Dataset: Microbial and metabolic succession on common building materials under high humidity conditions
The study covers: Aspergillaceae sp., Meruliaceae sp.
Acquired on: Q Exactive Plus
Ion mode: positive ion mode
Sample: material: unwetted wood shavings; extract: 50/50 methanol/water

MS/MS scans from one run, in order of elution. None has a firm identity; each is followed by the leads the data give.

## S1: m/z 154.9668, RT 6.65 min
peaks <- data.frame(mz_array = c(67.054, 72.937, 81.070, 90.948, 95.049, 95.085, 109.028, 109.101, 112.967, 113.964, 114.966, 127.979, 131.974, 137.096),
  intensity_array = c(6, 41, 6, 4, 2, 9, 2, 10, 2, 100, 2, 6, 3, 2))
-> Likely inorganic or metal-containing ion.

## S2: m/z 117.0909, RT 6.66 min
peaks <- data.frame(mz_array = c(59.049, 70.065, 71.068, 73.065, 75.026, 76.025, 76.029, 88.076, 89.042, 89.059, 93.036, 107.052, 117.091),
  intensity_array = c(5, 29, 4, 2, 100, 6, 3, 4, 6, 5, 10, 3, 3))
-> By mass alone: 89.059 C4H9O2+, 70.065 C4H8N+, 59.049 C3H7O+.

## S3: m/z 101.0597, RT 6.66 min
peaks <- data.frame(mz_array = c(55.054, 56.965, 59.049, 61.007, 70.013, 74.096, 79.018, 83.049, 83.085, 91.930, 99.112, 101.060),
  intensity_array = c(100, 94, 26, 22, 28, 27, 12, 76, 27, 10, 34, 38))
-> Ion formula C5H9O2+; adduct and structure open. May be an in-source fragment.

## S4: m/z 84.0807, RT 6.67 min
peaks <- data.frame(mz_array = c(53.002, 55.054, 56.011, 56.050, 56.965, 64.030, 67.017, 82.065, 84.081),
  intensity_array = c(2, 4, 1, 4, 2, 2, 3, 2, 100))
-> Ion formula C5H10N+; adduct and structure open.

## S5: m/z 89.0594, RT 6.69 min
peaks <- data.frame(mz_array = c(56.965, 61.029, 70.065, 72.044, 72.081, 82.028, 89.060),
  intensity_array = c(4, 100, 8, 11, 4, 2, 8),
  assignment = c(NA, "C2H5O2+", NA, NA, NA, NA, "precursor"))
-> Tentatively Ethyl acetate, CCOC(C)=O or a related isomer (C4H8O2, [M+H]+).
Possible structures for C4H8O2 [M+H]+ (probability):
Ethyl acetate, CCOC(C)=O, p=0.42
not listed, p=0.58

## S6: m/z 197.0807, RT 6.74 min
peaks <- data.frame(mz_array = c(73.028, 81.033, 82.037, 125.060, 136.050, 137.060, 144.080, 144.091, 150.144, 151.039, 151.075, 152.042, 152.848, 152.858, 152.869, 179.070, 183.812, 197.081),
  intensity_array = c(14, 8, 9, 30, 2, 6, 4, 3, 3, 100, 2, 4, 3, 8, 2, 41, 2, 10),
  assignment = c("C3H5O2+", "C5H5O+", NA, "C7H9O2+", NA, "C8H9O2+", NA, NA, NA, "C8H7O3+", NA, NA, NA, NA, NA, "C10H11O3+", NA, "precursor"))
-> Tentatively beta-Hydroxypropiovanillone, COc1cc(C(=O)CCO)ccc1O (C10H12O4, [M+H]+). Likely class: Organooxygen compounds.
Possible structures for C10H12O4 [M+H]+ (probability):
beta-Hydroxypropiovanillone, COc1cc(C(=O)CCO)ccc1O, p=0.55
3-hydroxy-1-(3-hydroxy-4-methoxyphenyl)propan-1-one, COc1ccc(C(=O)CCO)cc1O, p=0.03
not listed, p=0.42

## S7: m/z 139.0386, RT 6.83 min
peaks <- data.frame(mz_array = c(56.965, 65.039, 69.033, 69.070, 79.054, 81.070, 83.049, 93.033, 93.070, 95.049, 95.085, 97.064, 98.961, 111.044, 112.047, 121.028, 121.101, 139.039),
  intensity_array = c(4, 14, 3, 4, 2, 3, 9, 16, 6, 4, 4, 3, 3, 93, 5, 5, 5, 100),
  assignment = c(NA, "C5H5+", NA, NA, NA, NA, "C5H7O+", "C6H5O+", NA, "C6H7O+", NA, NA, NA, "C6H7O2+", NA, "C7H5O2+", NA, "precursor"))
-> Tentatively 3,4-Dihydroxybenzaldehyde, O=Cc1ccc(O)c(O)c1 or a related isomer (C7H6O3, [M+H]+).
Possible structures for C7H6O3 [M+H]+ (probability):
3,4-Dihydroxybenzaldehyde, O=Cc1ccc(O)c(O)c1, p=0.30
2,3-Dihydroxybenzaldehyde, O=Cc1cccc(O)c1O, p=0.06
2,5-Dihydroxybenzaldehyde, O=Cc1cc(O)ccc1O, p=0.04
not listed, p=0.60

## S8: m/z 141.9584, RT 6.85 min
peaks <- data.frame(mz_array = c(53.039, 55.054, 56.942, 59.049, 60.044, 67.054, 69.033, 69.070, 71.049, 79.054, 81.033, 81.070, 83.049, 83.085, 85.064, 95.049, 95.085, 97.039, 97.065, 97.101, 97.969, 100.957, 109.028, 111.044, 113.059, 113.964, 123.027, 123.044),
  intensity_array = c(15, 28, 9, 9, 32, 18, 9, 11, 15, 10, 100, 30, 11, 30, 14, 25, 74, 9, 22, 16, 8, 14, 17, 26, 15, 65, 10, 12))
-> Likely iron adduct ion: FeC3H4NO2+. A better scan would help confirm this.

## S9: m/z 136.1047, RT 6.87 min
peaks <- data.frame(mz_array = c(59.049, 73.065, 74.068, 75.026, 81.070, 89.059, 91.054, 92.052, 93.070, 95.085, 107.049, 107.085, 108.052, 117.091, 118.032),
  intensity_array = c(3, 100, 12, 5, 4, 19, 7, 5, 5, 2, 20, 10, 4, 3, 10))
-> Likely 2-(2-Ethoxyethoxy)ethanol, CCOCCOCCO (C6H14O3, [M+H]+). Likely class: Organooxygen compounds. What was isolated is the M+1 isotope of that ion.

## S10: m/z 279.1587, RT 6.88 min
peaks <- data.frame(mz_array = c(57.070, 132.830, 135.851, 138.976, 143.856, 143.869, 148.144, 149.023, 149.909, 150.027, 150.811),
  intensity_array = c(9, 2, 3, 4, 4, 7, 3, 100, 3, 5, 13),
  assignment = c("C4H9+", NA, NA, NA, NA, NA, NA, "C8H5O3+", NA, NA, NA))
-> C16H23O4+; most likely C16H22O4 as [M+H]+. No structure assigned. Likely class: Benzene and substituted derivatives.
Possible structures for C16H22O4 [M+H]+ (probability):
Dibutyl phthalate, CCCCOC(=O)c1ccccc1C(=O)OCCCC, p=0.44
Diisobutyl phthalate, CC(C)COC(=O)c1ccccc1C(=O)OCC(C)C, p=0.12
Octyl hydrogen phthalate, CCCCCCCCOC(=O)c1ccccc1C(=O)O, p=0.04
not listed, p=0.40

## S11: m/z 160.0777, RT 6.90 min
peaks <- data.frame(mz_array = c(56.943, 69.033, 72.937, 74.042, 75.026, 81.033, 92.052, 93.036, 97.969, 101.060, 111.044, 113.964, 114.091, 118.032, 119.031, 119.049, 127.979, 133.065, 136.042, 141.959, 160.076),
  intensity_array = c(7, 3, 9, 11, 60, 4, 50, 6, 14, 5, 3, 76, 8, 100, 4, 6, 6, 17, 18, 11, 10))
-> Neutral losses: C3H6 to 118.032. By mass alone: 114.091 C6H12NO+.

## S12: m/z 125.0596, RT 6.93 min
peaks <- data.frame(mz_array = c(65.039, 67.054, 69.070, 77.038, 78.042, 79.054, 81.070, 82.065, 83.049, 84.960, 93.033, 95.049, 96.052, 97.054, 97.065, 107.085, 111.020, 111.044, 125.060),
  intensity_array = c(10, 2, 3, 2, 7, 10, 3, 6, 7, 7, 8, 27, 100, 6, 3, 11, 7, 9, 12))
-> Ion formula C7H9O2+; adduct and structure open. May be an in-source fragment.

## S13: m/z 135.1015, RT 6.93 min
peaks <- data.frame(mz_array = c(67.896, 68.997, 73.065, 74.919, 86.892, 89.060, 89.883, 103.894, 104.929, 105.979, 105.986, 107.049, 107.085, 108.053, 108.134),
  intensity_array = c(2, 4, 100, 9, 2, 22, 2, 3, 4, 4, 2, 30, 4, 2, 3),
  assignment = c(NA, NA, "C4H9O+ (*CCOCC)", NA, NA, "C4H9O2+", NA, NA, NA, NA, NA, NA, NA, NA, NA))
-> Likely 2-(2-Ethoxyethoxy)ethanol, CCOCCOCCO (C6H14O3, [M+H]+). Likely class: Organooxygen compounds. A better scan would help confirm this.
Possible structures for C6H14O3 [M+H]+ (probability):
2-(2-Ethoxyethoxy)ethanol, CCOCCOCCO, p=0.76
not listed, p=0.24

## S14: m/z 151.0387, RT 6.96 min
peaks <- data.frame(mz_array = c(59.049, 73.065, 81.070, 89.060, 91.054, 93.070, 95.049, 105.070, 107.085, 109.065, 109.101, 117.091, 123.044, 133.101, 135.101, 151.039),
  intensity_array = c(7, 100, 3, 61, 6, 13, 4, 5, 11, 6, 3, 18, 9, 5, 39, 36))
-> Ion formula C8H7O3+; adduct and structure open. This ion alone may not settle the call. Some main peaks are unassigned, so the spectrum may be mixed.

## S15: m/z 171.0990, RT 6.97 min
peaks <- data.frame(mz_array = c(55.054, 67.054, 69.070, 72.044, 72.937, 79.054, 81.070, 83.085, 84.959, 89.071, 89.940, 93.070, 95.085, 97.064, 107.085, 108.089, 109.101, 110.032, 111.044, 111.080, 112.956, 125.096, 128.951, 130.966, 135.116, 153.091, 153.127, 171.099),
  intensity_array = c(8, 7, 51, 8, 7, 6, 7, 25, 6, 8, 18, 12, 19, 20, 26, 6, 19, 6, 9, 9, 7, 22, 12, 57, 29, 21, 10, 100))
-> Ion formula C7H16NaO3+; adduct and structure open. This ion alone may not settle the call.

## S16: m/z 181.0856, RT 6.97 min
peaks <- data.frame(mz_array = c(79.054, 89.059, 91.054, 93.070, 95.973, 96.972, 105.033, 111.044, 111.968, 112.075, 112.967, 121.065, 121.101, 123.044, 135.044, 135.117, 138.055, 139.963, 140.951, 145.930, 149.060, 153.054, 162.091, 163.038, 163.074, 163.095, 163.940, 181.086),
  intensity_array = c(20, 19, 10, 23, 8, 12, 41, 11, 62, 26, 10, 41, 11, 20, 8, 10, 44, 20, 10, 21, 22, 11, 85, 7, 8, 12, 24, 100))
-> Best ion formula, uncertain: C10H13O3+.

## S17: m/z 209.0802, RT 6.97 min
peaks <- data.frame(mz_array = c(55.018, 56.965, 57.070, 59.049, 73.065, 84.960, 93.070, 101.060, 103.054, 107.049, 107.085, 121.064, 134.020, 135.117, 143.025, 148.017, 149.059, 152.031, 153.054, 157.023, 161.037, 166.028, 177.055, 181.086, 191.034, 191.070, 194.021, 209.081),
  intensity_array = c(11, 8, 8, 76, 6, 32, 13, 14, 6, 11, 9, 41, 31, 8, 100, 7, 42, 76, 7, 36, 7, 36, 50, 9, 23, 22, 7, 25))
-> Best ion formula, uncertain: C11H13O4+.

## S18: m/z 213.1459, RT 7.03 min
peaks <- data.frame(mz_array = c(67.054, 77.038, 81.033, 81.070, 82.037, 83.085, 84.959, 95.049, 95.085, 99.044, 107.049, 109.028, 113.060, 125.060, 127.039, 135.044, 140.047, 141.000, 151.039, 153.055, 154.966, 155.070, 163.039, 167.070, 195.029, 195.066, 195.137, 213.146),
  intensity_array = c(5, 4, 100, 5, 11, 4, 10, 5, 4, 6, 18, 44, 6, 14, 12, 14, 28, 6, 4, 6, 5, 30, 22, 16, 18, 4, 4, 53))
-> Ion formula C10H22NaO3+; adduct and structure open. This ion alone may not settle the call.

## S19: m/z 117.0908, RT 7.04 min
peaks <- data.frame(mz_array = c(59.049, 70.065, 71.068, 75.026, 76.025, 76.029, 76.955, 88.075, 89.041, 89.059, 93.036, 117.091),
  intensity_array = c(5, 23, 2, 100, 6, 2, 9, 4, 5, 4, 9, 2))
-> By mass alone: 70.065 C4H8N+, 59.049 C3H7O+.
